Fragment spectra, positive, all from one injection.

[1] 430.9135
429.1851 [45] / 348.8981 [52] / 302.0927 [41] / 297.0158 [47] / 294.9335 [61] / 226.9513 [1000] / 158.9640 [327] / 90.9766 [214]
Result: Likely inorganic or metal-containing ion. Retention time: 875 s.

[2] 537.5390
537.5357 [426] "C34H69N2O2+ (precursor)" / 299.3088 [141] / 284.2895 [46] / 283.2843 [118] / 282.2779 [1000] "C18H36NO+" / 281.2980 [193]
Result: [M+H]+ of C34H68N2O2; a weak lead is N-[2-(hexadecanoylamino)ethyl]hexadecanamide, CCCCCCCCCCCCCCCC(=O)NCCNC(=O)CCCCCCCCCCCCCCC or something close to it. Likely class: Fatty Acyls. A better scan would help confirm this. Retention time: 855 s.
Possible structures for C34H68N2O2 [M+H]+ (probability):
- N-[2-(hexadecanoylamino)ethyl]hexadecanamide, CCCCCCCCCCCCCCCC(=O)NCCNC(=O)CCCCCCCCCCCCCCC: 0.59
- not listed: 0.41

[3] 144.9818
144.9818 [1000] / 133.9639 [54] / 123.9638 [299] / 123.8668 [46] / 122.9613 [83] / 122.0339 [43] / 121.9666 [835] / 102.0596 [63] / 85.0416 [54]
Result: Likely inorganic or metal-containing ion. Retention time: 680 s.

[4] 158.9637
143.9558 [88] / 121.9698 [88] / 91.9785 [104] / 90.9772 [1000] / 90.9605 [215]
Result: Probably not a sample metabolite as such: salt cluster ion, C2H2O4Na3+. A better scan would help confirm this. Retention time: 869 s.

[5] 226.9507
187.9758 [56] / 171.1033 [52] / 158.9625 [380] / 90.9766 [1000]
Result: Probably not a sample metabolite as such: salt cluster ion, C3HO4F3Na3+. A better scan would help confirm this. Retention time: 872 s.

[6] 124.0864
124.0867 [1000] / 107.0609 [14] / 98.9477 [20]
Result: Tentative composition C6H10N3+. A better scan would help confirm this. Retention time: 757 s.

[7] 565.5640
565.5658 [1000] "C36H73N2O2+ (precursor)" / 327.3344 [122] "C20H43N2O+" / 311.3087 [199] / 310.3103 [941] "C20H40NO+" / 309.3187 [138] / 299.3033 [178] "C18H39N2O+" / 283.2806 [156] / 282.2784 [826] "C18H36NO+" / 281.2932 [148] "C18H37N2+"
Result: [M+H]+ of C36H72N2O2; probably N-[2-(hexadecanoylamino)ethyl]octadecanamide, CCCCCCCCCCCCCCCCCC(=O)NCCNC(=O)CCCCCCCCCCCCCCC or a near isomer. Likely class: Fatty Acyls. Retention time: 787 s.
Possible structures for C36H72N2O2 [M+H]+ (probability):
- N-[2-(hexadecanoylamino)ethyl]octadecanamide, CCCCCCCCCCCCCCCCCC(=O)NCCNC(=O)CCCCCCCCCCCCCCC: 0.73
- not listed: 0.27

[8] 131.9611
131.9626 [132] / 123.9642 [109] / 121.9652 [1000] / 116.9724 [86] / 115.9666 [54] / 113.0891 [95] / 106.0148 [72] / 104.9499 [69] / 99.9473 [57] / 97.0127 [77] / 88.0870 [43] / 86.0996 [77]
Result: Likely inorganic or metal-containing ion. A better scan would help confirm this. Retention time: 878 s.

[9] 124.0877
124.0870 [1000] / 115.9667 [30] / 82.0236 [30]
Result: Tentative composition C6H10N3+. A better scan would help confirm this. Retention time: 727 s.

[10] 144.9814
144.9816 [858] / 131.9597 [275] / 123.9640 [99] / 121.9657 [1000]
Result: Likely inorganic or metal-containing ion. Retention time: 748 s.

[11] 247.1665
247.1655 [675] "C12H19N6+ (precursor)" / 188.1239 [70] / 188.0059 [72] / 165.1143 [70] "C8H13N4+ loss of C4H6N2" / 165.0059 [93] / 148.0829 [180] / 125.0933 [70] / 124.0876 [1000] "C6H10N3+"
Result: Tentative composition C12H19N6+. Retention time: 877 s.

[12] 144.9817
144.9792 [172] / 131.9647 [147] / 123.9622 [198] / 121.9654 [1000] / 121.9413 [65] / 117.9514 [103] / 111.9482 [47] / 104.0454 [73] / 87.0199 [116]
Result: Likely inorganic or metal-containing ion. Retention time: 609 s.

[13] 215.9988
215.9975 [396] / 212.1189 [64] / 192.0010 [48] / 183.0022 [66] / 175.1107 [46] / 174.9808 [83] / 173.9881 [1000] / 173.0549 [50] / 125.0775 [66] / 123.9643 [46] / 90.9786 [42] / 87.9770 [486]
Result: Likely inorganic or metal-containing ion. A better scan would help confirm this. Retention time: 860 s.

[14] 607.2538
607.2559 [1000] "C35H35N4O6+ (precursor)" / 605.3853 [20] / 579.2580 [108] "C34H35N4O5+ loss of CO" / 551.2667 [28] "C33H35N4O4+ loss of C2O2" / 547.2308 [38] "C33H31N4O4+ loss of C2H4O2" / 519.2398 [35] "C32H31N4O3+ loss of C3H4O3" / 474.1983 [26] / 473.2030 [25] "C28H29N2O5+" / 461.2457 [25] / 447.2098 [46] / 446.2154 [71] / 433.2084 [38] / 431.1983 [30] / 420.2226 [25] / 419.2266 [31] / 405.1677 [23] / 403.1812 [27] / 311.1617 [26]
Result: Tentative composition C35H35N4O6+. A better scan would help confirm this. Retention time: 537 s.

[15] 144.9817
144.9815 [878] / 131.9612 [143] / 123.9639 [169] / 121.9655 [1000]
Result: Likely inorganic or metal-containing ion. Retention time: 847 s.

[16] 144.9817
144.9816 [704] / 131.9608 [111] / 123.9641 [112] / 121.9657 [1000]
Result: Likely inorganic or metal-containing ion. Retention time: 876 s.

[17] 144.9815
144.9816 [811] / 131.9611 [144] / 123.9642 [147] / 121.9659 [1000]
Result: Likely inorganic or metal-containing ion. Retention time: 789 s.

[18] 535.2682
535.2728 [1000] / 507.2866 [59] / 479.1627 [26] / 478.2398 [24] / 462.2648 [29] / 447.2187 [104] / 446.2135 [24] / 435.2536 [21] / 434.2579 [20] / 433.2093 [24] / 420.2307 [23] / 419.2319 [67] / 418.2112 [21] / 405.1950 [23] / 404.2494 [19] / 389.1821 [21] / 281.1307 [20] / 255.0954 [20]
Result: No annotation. Retention time: 612 s.

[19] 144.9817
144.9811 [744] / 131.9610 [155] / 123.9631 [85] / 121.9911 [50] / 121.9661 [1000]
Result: Likely inorganic or metal-containing ion. Retention time: 703 s.

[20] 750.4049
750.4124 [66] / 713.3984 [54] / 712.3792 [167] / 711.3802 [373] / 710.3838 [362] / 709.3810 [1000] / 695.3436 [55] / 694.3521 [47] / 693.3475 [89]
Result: Formula candidates: C32H65NO16P+ (score 0.09, explains 89%). Retention time: 816 s.

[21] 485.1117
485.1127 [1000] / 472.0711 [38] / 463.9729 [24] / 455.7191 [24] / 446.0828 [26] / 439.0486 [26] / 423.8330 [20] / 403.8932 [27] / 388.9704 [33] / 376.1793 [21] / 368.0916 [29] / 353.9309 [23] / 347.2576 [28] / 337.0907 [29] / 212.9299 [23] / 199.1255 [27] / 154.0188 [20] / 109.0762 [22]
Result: Tentative composition C23H21F3N2NaO3S+. Another ion of the same compound would help confirm this. Retention time: 554 s.

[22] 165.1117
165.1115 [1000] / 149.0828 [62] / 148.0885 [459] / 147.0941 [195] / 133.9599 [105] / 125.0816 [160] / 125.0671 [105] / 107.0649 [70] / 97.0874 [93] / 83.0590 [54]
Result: Tentative composition C8H13N4+. A better scan would help confirm this. Retention time: 876 s.

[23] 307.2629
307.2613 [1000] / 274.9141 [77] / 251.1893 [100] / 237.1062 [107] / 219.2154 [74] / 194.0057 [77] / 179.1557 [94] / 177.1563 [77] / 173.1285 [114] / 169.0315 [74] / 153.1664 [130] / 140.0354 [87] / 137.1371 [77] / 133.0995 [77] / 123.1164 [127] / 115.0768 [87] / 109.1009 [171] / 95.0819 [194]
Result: The ion is C20H35O2+. A better scan would help confirm this. Retention time: 553 s.

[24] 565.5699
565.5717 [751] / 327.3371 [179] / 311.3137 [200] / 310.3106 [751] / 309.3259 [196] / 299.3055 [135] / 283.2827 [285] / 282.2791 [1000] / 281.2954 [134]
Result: Formula candidates: C36H73N2O2+ (score 0.20, explains 58%). Retention time: 788 s.

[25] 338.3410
338.3415 [1000] "C22H44NO+ (precursor)" / 322.3119 [23] "C21H40NO+ loss of CH4" / 321.3133 [110] "C22H41O+ loss of NH3" / 303.3027 [38] "C22H39+ loss of H2O + NH3" / 296.2969 [17] / 282.2777 [22] "C18H36NO+ loss of C4H8" / 191.1823 [16] / 184.1732 [15] / 163.1469 [19] "C12H19+" / 153.1293 [15] / 142.1219 [14] "C8H16NO+" / 135.1205 [31] / 128.1075 [16] "C7H14NO+" / 125.0953 [17] "C8H13O+" / 114.0926 [36] / 107.0845 [14] "C8H11+" / 97.1040 [14] / 83.0850 [17] "C6H11+"
Result: Ion C22H44NO+, likely [M+H]+ of C22H43NO; structure open. Retention time: 684 s.

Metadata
Source: Citrus sinensis
Instrument: maXis 4G
Extract: ethanol (100%)
Material: leaf
Dataset: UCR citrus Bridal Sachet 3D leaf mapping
